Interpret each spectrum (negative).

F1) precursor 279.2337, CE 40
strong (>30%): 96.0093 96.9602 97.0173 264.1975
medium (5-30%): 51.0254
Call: Best ion formula, uncertain: C18H31O2-. Much of the strong signal is not assigned to this ion. The spectrum may be mixed. tR 13.0 min.

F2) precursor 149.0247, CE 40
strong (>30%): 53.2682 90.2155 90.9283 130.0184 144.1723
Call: The ion is C8H5O3-. Much of the strong signal is not assigned to this ion. tR 12.9 min.

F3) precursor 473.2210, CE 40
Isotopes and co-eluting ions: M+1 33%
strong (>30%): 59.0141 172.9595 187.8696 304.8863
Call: Best ion formula, uncertain: C27H29N4O4-. Much of the strong signal is not assigned to this ion. tR 13.0 min.

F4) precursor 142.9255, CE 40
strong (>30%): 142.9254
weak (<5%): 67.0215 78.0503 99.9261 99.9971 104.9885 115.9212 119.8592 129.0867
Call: Best ion formula, uncertain: C3BrN2-. A better scan would help confirm this. tR 12.9 min.

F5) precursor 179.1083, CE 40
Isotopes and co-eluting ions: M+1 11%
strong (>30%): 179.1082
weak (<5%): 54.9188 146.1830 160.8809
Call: Best ion formula, uncertain: C11H15O2-. tR 13.0 min.

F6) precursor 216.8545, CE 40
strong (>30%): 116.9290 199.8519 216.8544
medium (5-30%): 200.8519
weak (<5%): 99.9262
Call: Likely inorganic or metal-containing ion. Confidence 0.80. tR 13.1 min.

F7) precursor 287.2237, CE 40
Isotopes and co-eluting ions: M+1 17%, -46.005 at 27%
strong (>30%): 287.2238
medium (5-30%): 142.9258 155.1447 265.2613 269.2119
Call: The ion is C16H31O4-. tR 13.0 min.

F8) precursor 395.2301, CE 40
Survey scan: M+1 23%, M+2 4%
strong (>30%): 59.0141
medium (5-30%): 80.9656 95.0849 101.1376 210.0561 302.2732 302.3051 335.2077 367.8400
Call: Best ion formula, uncertain: C18H35O9-. A better scan would help confirm this. Confidence 0.72. tR 13.0 min.
Peak assignments: 59.0141 C2H3O2- | 335.2077 C16H31O7- loss of C2H4O2

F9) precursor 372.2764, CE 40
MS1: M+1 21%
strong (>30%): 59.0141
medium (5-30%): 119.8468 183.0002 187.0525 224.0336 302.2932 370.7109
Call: Best ion formula, uncertain: C20H38NO5-. Much of the strong signal is not assigned to this ion. tR 13.0 min.

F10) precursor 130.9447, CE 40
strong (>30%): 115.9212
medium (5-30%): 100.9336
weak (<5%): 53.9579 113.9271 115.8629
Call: Likely inorganic or metal-containing ion. Confidence 0.80. tR 13.1 min.

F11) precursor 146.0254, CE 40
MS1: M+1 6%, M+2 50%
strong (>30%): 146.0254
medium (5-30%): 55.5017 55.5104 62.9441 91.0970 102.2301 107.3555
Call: Best ion formula, uncertain: C8H4NO2-. A better scan would help confirm this. tR 13.0 min.

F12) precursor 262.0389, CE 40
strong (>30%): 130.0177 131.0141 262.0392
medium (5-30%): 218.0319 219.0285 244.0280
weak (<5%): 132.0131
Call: Likely metal adduct ion. Confidence 0.60. tR 13.1 min.

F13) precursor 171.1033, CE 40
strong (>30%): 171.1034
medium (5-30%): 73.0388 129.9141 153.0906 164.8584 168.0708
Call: The ion is C9H15O3-. The spectrum may be mixed. tR 13.0 min.

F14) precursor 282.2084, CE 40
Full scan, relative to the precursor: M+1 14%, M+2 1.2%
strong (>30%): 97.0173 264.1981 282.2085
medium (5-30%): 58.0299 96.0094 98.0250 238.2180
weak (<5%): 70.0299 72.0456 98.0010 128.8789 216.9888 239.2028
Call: Tentatively the lipid FA 16:2;O2 amide (C16H29NO3, [M-H]-). Confidence 0.61. tR 13.0 min.
Peak assignments: 58.0299 C2H4NO- | 70.0299 C3H4NO- | 72.0456 C3H6NO- | 96.0094 C4H2NO2- loss of C12H26O | 97.0173 C4H3NO2-• | 98.0010 C4H2O3-• | 98.0250 C4H4NO2- loss of C12H24O | 238.2180 C15H28NO- loss of CO2 | 239.2028 C15H27O2- loss of HNCO | 264.1981 C16H26NO2- loss of H2O | 282.2085 precursor

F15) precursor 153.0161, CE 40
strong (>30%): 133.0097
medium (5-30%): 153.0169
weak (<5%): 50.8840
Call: Ion C8H3F2O-, likely [M-H]- of C8H4F2O; structure open. A better scan would help confirm this. Confidence 0.70. tR 12.9 min.

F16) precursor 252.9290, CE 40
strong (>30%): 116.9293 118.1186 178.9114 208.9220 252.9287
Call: Likely inorganic or metal-containing ion. Confidence 0.80. The spectrum may be mixed. tR 12.9 min.

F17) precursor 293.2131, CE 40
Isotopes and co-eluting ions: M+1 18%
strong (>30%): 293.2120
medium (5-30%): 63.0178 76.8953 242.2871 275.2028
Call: The ion is C18H29O3-. tR 13.0 min.

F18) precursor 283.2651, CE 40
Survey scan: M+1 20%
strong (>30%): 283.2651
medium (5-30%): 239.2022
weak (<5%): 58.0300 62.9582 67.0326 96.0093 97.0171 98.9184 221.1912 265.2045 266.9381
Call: Tentatively the lipid FA 18:0 (C18H36O2, [M-H]-). Confidence 0.58. tR 13.0 min.
Peak assignments: 221.1912 C15H25O- loss of C3H10O | 239.2022 C15H27O2- loss of C3H8 | 283.2651 precursor

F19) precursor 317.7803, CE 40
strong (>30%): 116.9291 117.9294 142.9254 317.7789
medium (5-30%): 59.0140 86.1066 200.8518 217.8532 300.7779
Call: Likely inorganic or metal-containing ion. Confidence 0.80. The spectrum may be mixed. tR 13.0 min.

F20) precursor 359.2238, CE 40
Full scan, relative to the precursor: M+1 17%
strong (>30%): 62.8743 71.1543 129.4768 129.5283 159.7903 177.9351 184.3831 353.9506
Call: Best ion formula, uncertain: C22H31O4-. A better scan would help confirm this. Much of the strong signal is not assigned to this ion. tR 13.0 min.

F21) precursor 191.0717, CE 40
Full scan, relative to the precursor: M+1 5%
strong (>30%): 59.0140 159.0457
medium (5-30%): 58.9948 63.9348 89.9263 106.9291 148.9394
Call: Losses from the precursor: CH4O to 159.0457. Candidate ion formulas, none certain: C11H11O3- (score 0.73, explains 43%). Top candidate: [M-H]- of C11H12O3. If C11H11O3-: fragment formulas: 159.0457 C10H7O2-, 59.0140 C2H3O2-. tR 13.0 min.

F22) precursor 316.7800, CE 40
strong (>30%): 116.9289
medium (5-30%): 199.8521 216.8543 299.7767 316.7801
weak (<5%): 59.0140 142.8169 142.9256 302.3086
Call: Likely inorganic or metal-containing ion. Confidence 0.80. tR 13.1 min.

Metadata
Species: Mus musculus
Acquired on: Thermo Q Exactive HF hybrid Orbitrap
Run details: genotype: Shank3b knockout; material: anterior cingulate cortex; sample source: Anterior Cingulate Cortex
Study: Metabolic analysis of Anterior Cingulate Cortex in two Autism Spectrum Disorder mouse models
